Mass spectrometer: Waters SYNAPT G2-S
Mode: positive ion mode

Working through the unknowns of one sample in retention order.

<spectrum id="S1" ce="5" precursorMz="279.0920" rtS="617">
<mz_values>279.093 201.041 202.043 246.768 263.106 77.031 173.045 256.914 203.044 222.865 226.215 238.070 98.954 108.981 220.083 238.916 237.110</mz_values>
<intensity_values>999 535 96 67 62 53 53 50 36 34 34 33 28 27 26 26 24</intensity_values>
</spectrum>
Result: Likely Triphenylphosphine oxide, O=P(c1ccccc1)(c1ccccc1)c1ccccc1 (C18H15OP, [M+H]+).

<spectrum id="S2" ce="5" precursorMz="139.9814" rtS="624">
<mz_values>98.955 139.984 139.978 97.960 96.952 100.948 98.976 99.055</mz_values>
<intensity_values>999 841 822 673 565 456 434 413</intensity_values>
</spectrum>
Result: Reads as inorganic or metal-containing ion. This scan alone may not settle the call.

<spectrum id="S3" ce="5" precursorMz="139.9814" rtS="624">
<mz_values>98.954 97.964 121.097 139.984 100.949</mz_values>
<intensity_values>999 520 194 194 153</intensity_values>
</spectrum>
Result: Reads as inorganic or metal-containing ion. This scan alone may not settle the call.

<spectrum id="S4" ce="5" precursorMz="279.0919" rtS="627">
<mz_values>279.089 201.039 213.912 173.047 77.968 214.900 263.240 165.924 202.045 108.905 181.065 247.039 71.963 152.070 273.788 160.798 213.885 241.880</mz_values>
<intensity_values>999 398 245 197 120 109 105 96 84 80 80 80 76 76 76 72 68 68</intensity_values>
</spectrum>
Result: Composition C18H16OP+; not identified further. This scan alone may not settle the call.

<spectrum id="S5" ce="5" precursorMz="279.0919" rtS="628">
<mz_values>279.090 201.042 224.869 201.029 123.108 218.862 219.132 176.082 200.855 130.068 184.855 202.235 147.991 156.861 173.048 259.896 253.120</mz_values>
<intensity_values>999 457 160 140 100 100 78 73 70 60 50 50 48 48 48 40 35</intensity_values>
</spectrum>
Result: Composition C18H16OP+; not identified further. This scan alone may not settle the call.

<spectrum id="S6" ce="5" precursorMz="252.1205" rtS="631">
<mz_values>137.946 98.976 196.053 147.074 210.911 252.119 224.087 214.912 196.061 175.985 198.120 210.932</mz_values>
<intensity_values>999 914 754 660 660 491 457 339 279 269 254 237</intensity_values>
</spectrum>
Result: Tentative composition C13H18NO4+. This scan alone may not settle the call. Much of the strong signal is not assigned to this ion.

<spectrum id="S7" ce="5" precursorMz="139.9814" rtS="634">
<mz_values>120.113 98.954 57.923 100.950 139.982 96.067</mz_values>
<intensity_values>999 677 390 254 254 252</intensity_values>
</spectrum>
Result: Reads as inorganic or metal-containing ion. This scan alone may not settle the call.

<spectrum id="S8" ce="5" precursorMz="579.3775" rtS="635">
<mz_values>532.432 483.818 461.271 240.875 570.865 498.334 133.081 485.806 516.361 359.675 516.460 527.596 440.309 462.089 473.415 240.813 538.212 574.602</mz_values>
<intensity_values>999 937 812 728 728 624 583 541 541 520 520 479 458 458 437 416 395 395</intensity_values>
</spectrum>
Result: Reads as multiply charged ion. Another ion of the same compound would help confirm this.

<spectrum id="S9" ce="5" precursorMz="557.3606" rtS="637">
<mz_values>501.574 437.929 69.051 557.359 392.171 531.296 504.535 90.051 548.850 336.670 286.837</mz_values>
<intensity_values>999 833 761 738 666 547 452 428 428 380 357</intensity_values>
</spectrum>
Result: Reads as multiply charged ion. Another ion of the same compound would help confirm this.

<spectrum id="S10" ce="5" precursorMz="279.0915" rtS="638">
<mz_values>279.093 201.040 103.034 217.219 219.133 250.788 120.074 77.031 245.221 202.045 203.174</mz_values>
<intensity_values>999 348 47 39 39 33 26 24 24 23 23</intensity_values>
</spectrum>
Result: Composition C18H16OP+; not identified further. This scan alone may not settle the call.

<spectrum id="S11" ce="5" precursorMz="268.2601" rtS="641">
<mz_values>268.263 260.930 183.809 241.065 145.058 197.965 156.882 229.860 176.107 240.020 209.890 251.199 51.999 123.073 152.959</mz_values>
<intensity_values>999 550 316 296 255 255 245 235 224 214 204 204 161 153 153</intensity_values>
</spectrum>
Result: Tentative composition C17H34NO+. This scan alone may not settle the call. Much of the strong signal is not assigned to this ion.

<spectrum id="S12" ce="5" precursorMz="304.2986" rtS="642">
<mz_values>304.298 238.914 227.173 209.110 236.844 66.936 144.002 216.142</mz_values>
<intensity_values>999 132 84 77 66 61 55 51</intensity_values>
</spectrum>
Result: Composition C21H38N+; not identified further. This scan alone may not settle the call.

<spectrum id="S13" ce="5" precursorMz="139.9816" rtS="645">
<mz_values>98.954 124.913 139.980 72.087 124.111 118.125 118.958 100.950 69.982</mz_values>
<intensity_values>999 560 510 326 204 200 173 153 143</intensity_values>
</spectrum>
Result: Reads as inorganic or metal-containing ion. This scan alone may not settle the call.

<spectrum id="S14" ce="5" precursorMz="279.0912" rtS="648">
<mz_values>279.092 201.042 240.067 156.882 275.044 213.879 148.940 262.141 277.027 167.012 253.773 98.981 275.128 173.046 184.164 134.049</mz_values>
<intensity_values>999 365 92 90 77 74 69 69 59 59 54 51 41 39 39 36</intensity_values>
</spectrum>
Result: Composition C18H16OP+; not identified further. This scan alone may not settle the call.

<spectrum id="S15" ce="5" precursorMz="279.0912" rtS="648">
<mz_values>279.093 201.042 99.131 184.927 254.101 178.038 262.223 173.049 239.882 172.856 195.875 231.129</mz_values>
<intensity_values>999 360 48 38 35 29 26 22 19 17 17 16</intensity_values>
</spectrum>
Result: Tentatively Triphenylphosphine oxide, O=P(c1ccccc1)(c1ccccc1)c1ccccc1 (C18H15OP, [M+H]+).

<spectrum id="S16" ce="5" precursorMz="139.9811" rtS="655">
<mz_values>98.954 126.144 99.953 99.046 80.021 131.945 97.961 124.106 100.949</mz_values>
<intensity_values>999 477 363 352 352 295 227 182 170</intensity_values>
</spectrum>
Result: Reads as inorganic or metal-containing ion. This scan alone may not settle the call.

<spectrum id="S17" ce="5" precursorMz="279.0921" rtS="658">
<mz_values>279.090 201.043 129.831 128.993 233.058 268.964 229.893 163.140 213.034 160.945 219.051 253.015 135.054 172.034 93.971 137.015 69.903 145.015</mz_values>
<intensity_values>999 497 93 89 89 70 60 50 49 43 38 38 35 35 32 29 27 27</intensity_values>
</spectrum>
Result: Composition C18H16OP+; not identified further. This scan alone may not settle the call.

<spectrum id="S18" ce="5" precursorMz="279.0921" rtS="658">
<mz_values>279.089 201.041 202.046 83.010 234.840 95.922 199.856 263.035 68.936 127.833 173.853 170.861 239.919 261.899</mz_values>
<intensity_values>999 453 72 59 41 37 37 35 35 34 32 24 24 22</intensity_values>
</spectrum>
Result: Tentatively Triphenylphosphine oxide, O=P(c1ccccc1)(c1ccccc1)c1ccccc1 (C18H15OP, [M+H]+).

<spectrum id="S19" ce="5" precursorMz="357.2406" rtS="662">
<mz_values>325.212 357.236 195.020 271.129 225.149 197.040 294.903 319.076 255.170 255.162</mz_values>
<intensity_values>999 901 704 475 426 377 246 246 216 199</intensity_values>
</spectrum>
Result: Neutral losses: CH4O to 325.212. Ranked ion formulas (unconfirmed): C23H33O3+ (score 0.67, explains 64%). If C23H33O3+: peaks explained: 325.212 C22H29O2+, 271.129 C17H19O3+, 255.170 C18H23O+, 225.149 C13H21O3+. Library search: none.

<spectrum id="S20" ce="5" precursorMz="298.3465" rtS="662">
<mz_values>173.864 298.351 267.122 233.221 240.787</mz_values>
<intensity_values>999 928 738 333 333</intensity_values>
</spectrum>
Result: Tentative composition C20H44N+.

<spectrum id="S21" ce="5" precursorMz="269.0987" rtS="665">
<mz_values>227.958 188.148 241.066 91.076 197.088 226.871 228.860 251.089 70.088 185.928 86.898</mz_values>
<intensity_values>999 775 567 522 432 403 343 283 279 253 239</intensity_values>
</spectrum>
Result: Neutral losses: H2O to 251.089, C2H4 to 241.066. No confident formula. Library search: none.

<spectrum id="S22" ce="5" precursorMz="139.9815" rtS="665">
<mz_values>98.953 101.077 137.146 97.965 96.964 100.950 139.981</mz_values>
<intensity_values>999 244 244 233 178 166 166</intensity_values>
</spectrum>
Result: Reads as inorganic or metal-containing ion. This scan alone may not settle the call.

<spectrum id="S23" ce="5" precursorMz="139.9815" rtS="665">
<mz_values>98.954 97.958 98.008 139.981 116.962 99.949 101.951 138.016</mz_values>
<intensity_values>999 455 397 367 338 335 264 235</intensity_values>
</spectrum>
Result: Reads as inorganic or metal-containing ion. This scan alone may not settle the call.

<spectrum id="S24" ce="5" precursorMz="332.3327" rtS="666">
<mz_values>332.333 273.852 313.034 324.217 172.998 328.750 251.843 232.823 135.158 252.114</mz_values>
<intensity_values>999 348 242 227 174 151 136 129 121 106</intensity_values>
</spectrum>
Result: Composition C23H42N+; not identified further. This scan alone may not settle the call. Much of the strong signal is not assigned to this ion.

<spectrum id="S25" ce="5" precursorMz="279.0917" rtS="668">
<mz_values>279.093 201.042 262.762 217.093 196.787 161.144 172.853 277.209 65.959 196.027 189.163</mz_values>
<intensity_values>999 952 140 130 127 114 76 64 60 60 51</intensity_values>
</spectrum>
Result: Composition C18H16OP+; not identified further. This scan alone may not settle the call. Much of the strong signal is not assigned to this ion.
